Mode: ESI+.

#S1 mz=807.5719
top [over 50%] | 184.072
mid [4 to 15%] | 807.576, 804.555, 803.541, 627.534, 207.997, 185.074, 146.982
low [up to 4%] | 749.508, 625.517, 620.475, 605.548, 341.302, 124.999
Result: Likely the lipid PC 38:6 (C46H80NO8P, [M+H]+). What was isolated is the M+1 isotope of that ion. Estimated probability 0.76. Retention time: 11.2 min.

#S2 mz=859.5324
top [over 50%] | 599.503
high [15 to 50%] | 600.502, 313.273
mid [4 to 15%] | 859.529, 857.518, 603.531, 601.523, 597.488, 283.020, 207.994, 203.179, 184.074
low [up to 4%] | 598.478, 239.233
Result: C45H80O13P+; most likely C45H79O13P as [M+H]+. No structure assigned. Estimated probability 0.75. Retention time: 9.9 min.
Assigned peaks: 203.179 C15H23+; 283.020 C8H12O9P+; 313.273 C19H37O3+; 599.503 C39H67O4+; 603.531 C39H71O4+; 859.529 C45H80O13P+ precursor

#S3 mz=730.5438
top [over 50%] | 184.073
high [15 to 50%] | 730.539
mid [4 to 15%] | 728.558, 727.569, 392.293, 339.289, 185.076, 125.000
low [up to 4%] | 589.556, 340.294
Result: C40H77NO8P+; most likely C40H76NO8P as [M+H]+. No structure assigned. Class: Glycerophospholipids. This scan alone may not settle the call. Estimated probability 0.82. Retention time: 11.0 min.
Assigned peaks: 125.000 C2H6O4P+; 184.073 C5H15NO4P+; 339.289 C21H39O3+; 730.539 C40H77NO8P+ precursor

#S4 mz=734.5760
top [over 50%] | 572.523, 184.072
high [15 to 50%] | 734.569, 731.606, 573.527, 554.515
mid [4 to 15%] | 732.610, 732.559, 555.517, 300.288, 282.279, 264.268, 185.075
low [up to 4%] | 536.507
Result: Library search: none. Formula: undetermined. Losses from the precursor: C6H10O5 to 572.523, C6H12O6 to 554.515. Retention time: 9.8 min.

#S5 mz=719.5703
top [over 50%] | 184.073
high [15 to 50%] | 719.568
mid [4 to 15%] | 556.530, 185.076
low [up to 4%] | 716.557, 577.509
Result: C39H80N2O7P+; most likely C39H79N2O7P as [M+H]+. No structure assigned. Estimated probability 0.90. Retention time: 10.2 min.
Assigned peaks: 184.073 C5H15NO4P+; 556.530 C34H70NO4+; 719.568 C39H80N2O7P+ precursor

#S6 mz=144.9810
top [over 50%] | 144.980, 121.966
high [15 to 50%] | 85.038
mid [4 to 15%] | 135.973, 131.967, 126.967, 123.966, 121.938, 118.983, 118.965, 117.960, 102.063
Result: Tentative composition C2H7ClO3P+. This scan alone may not settle the call. Much of the strong signal is not assigned to this ion. Retention time: 10.8 min.

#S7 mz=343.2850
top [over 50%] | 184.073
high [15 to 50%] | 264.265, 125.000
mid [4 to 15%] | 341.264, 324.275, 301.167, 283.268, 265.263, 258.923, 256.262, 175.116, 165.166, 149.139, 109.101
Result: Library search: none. Formula: undetermined. Small ions: 109.101 C8H13+. Retention time: 10.7 min.

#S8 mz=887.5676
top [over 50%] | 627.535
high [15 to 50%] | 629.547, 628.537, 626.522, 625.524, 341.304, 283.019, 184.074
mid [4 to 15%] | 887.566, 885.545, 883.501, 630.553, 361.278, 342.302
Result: C47H84O13P+; most likely C47H83O13P as [M+H]+. No structure assigned. Estimated probability 0.72. Retention time: 10.7 min.
Assigned peaks: 283.019 C8H12O9P+; 341.304 C21H41O3+; 627.535 C41H71O4+; 629.547 C41H73O4+; 887.566 C47H84O13P+ precursor

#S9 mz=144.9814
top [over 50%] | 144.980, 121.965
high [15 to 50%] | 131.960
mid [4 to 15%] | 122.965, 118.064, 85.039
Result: Tentative composition C2H7ClO3P+. This scan alone may not settle the call. Much of the strong signal is not assigned to this ion. Retention time: 10.8 min.

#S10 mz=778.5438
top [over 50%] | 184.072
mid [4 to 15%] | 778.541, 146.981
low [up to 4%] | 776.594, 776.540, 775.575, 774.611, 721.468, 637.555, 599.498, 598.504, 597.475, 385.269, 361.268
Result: C44H77NO8P+; most likely C44H76NO8P as [M+H]+. No structure assigned. This scan alone may not settle the call. Estimated probability 0.76. Retention time: 10.2 min.
Assigned peaks: 184.072 C5H15NO4P+; 778.541 C44H77NO8P+ precursor

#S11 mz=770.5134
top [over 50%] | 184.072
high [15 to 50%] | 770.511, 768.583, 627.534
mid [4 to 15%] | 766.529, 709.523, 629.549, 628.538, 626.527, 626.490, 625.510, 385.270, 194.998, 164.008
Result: Tentative composition C45H73NO7P+. This scan alone may not settle the call. Estimated probability 0.72. Retention time: 11.2 min.
Assigned peaks: 184.072 C5H15NO4P+; 626.527 C44H68NO+; 627.534 C41H71O4+; 770.511 C45H73NO7P+ precursor

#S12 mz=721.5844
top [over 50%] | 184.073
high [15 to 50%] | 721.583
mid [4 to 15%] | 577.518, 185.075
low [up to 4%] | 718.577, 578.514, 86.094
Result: C39H82N2O7P+; most likely C39H81N2O7P as [M+H]+. No structure assigned. Estimated probability 0.84. Retention time: 9.8 min.
Assigned peaks: 184.073 C5H15NO4P+; 721.583 C39H82N2O7P+ precursor

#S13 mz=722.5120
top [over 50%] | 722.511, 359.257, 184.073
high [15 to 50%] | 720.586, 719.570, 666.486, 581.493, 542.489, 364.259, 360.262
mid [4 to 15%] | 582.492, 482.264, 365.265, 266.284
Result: Tentative composition C41H73NO7P+. Estimated probability 0.89. Retention time: 10.9 min.
Assigned peaks: 184.073 C5H15NO4P+; 266.284 C18H36N+; 359.257 C23H35O3+; 482.264 C25H41NO6P+; 581.493 C39H65O3+; 666.486 C38H69NO6P+ (loss of C3H4O); 722.511 C41H73NO7P+ precursor

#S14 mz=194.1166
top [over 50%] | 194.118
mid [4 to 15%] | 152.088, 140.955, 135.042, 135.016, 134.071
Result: Tentative composition C11H16NO2+. This scan alone may not settle the call. Retention time: 10.4 min.

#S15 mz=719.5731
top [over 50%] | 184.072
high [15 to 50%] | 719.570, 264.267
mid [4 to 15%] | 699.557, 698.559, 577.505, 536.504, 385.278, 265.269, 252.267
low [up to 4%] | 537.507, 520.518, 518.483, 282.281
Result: C39H80N2O7P+; most likely C39H79N2O7P as [M+H]+. No structure assigned. This scan alone may not settle the call. Estimated probability 0.85. Retention time: 10.4 min.
Assigned peaks: 184.072 C5H15NO4P+; 252.267 C17H34N+; 264.267 C18H34N+; 536.504 C34H66NO3+; 719.570 C39H80N2O7P+ precursor

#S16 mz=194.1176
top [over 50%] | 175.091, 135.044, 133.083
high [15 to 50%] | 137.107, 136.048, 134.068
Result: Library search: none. Formula: undetermined. Losses from the precursor: C3H9N to 135.044. Small ions: 137.107 C8H13N2+. Retention time: 10.3 min.

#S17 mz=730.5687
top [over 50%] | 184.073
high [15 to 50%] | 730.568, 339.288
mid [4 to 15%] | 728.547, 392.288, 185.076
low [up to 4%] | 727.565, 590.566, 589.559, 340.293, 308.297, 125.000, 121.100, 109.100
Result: Tentative composition C41H81NO7P+. Retention time: 11.2 min.
Assigned peaks: 184.073 C5H15NO4P+; 339.288 C21H39O3+; 730.568 C41H81NO7P+ precursor

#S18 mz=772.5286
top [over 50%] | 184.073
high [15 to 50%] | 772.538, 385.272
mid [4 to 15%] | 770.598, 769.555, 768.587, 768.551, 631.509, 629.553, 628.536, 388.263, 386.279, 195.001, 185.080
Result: Tentative composition C45H75NO7P+. Class: Glycerophospholipids. Estimated probability 0.82. Retention time: 10.7 min.
Assigned peaks: 184.073 C5H15NO4P+; 185.080 C9H13O4+; 386.279 C21H41NO3P+; 631.509 C43H67O3+

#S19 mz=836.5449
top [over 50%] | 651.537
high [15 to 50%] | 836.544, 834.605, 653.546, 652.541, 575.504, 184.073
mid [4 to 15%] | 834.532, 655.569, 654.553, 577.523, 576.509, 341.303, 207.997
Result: Ion formula C46H79NO10P+; adduct and structure open. Retention time: 10.1 min.

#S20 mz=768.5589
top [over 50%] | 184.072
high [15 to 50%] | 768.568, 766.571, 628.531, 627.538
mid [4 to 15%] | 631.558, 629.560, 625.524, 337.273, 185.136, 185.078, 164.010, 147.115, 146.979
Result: Tentative composition C43H79NO8P+. Estimated probability 0.59. Retention time: 10.0 min.
Assigned peaks: 164.010 C4H7NO4P+; 184.072 C5H15NO4P+; 337.273 C21H37O3+; 628.531 C40H70NO4+

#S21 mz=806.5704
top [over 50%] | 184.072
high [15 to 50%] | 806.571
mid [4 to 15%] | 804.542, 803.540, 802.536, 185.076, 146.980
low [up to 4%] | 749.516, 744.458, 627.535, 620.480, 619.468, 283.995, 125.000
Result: C46H81NO8P+; most likely C46H80NO8P as [M+H]+. No structure assigned. Class: Glycerophospholipids. Estimated probability 0.89. Retention time: 11.0 min.
Assigned peaks: 184.072 C5H15NO4P+; 806.571 C46H81NO8P+ precursor

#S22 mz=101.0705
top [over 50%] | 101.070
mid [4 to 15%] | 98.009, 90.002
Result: C4H9N2O+; most likely C4H8N2O as [M+H]+. No structure assigned. Retention time: 10.2 min.

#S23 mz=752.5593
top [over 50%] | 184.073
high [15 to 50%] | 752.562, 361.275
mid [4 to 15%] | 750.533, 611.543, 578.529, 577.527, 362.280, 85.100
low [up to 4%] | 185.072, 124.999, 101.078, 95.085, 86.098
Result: Tentative composition C43H79NO7P+. Estimated probability 0.83. Retention time: 9.9 min.
Assigned peaks: 85.100 C6H13+; 184.073 C5H15NO4P+; 577.527 C34H74O4P+; 611.543 C41H71O3+; 752.562 C43H79NO7P+ precursor

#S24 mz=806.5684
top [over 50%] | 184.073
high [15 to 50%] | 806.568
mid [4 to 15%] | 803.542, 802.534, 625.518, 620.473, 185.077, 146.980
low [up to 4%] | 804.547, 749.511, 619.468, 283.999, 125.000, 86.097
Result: C46H81NO8P+; most likely C46H80NO8P as [M+H]+. No structure assigned. Class: Glycerophospholipids. Estimated probability 0.89. Retention time: 11.3 min.
Assigned peaks: 184.073 C5H15NO4P+; 806.568 C46H81NO8P+ precursor

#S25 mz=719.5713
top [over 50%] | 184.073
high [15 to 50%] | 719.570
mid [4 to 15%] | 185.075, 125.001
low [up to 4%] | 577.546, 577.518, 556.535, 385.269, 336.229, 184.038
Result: C39H80N2O7P+; most likely C39H79N2O7P as [M+H]+. No structure assigned. Estimated probability 0.89. Retention time: 10.3 min.
Assigned peaks: 125.001 C2H6O4P+; 184.073 C5H15NO4P+; 719.570 C39H80N2O7P+ precursor

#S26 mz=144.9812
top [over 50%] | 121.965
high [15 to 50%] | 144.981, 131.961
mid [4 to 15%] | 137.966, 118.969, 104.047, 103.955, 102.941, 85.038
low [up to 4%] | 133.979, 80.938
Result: Tentative composition C2H7ClO3P+. This scan alone may not settle the call. Much of the strong signal is not assigned to this ion. Retention time: 10.7 min.

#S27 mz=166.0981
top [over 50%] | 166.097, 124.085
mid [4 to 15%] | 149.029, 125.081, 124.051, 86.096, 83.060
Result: Tentative composition C8H12N3O+. This scan alone may not settle the call. Retention time: 10.8 min.

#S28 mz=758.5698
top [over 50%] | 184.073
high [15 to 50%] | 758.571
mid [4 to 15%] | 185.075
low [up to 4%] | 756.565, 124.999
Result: Tentatively the lipid PC 34:2 (C42H80NO8P, [M+H]+). Estimated probability 0.54. Retention time: 10.0 min.
Assigned peaks: 184.073 C5H15NO4P+

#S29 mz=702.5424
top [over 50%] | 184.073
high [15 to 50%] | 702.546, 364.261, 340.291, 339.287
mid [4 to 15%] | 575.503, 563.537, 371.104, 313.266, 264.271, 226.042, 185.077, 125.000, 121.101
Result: Tentative composition C39H77NO7P+. Estimated probability 0.80. Retention time: 10.4 min.
Assigned peaks: 121.101 C9H13+; 125.000 C2H6O4P+; 184.073 C5H15NO4P+; 339.287 C21H39O3+; 563.537 C37H71O3+; 575.503 C37H67O4+; 702.546 C39H77NO7P+ precursor

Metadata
Organism: Mus musculus
Mass spectrometer: maXis
Data set: CalTech murine model autism study
MassIVE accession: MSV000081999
